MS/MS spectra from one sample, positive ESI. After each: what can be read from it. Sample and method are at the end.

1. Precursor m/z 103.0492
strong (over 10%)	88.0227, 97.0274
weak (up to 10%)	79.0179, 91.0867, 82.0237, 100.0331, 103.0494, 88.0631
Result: No formula scored well. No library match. tR 392 s.

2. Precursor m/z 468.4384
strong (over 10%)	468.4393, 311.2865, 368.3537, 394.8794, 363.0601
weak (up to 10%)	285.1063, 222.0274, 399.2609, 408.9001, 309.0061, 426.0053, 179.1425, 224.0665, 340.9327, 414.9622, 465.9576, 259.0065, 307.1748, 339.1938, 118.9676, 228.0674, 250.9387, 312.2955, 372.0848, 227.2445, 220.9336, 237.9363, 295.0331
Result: Tentative composition C29H58NO3+. A better scan would help confirm this. tR 396 s.

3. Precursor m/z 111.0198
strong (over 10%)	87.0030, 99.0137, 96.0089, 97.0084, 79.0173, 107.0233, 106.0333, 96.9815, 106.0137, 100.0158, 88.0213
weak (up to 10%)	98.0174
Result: No formula scored well. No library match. tR 398 s.

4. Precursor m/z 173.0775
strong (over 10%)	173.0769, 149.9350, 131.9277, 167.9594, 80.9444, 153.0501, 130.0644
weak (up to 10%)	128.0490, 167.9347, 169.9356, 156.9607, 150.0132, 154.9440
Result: No formula scored well. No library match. tR 418 s.

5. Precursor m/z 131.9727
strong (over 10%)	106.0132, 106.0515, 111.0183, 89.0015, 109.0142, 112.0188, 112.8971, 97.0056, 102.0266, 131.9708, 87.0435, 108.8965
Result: No formula scored well. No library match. tR 442 s.

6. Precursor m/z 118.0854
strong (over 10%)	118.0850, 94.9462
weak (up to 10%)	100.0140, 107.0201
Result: Tentative composition C5H12NO2+. A better scan would help confirm this. tR 466 s.

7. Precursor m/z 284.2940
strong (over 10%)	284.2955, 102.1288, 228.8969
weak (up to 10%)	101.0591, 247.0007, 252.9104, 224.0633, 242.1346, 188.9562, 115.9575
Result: Tentative composition C18H38NO+. tR 473 s.

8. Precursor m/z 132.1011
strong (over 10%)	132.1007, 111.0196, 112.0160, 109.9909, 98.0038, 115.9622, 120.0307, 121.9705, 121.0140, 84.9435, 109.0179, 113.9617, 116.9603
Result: Tentative composition C6H14NO2+. A better scan would help confirm this. Some main peaks are unassigned, so the spectrum may be mixed. tR 475 s.

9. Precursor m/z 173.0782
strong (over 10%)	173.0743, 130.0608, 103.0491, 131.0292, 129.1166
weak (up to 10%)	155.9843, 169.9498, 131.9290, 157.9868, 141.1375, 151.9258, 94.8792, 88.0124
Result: No formula scored well. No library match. tR 490 s.

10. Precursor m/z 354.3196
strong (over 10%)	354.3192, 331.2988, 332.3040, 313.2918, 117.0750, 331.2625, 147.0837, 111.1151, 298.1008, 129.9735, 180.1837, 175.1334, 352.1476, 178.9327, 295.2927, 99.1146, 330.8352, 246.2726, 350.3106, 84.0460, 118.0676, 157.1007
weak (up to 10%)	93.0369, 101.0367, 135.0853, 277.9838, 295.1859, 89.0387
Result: No formula scored well. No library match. tR 533 s.

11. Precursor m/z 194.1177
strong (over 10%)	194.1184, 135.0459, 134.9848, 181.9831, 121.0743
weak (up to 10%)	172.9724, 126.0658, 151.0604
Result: Tentative composition C11H16NO2+. tR 559 s.

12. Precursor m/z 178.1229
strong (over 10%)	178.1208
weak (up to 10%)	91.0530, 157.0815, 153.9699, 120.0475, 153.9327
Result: Tentative composition C11H16NO+. tR 568 s.

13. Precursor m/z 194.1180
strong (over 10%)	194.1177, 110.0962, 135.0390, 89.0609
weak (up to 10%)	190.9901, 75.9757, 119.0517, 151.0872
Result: Ion C11H16NO2+, likely [M+H]+ of C11H15NO2; structure open. tR 591 s.

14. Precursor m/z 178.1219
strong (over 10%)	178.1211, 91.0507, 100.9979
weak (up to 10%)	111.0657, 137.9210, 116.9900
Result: Tentative composition C11H16NO+. tR 603 s.

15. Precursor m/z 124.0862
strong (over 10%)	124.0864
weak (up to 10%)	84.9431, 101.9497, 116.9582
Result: Tentative composition C6H10N3+. tR 605 s.

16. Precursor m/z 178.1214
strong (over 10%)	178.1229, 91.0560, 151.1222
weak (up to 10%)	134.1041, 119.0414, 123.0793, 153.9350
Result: Tentative composition C11H16NO+. A better scan would help confirm this. tR 632 s.

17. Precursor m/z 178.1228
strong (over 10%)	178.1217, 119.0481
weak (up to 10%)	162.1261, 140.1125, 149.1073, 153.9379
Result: Mass differences fit C3H9N to 119.0481. The ion is C11H16NO+. tR 667 s.

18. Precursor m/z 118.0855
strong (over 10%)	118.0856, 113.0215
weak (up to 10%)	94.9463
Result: Tentative composition C5H12NO2+. A better scan would help confirm this. tR 674 s.

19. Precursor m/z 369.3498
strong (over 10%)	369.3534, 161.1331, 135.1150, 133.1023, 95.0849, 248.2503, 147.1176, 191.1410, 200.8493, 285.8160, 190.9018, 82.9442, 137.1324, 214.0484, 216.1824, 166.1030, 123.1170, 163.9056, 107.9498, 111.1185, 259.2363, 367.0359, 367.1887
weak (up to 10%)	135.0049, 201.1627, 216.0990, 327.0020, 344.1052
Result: The ion is C27H45+. A better scan would help confirm this. tR 696 s.

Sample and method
Organism or sample type: Mus musculus
Acquired on: Bruker impact HD (Q-TOF)
Study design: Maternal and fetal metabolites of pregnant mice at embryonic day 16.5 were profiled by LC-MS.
This injection: time: embryonic day 16.5
Title: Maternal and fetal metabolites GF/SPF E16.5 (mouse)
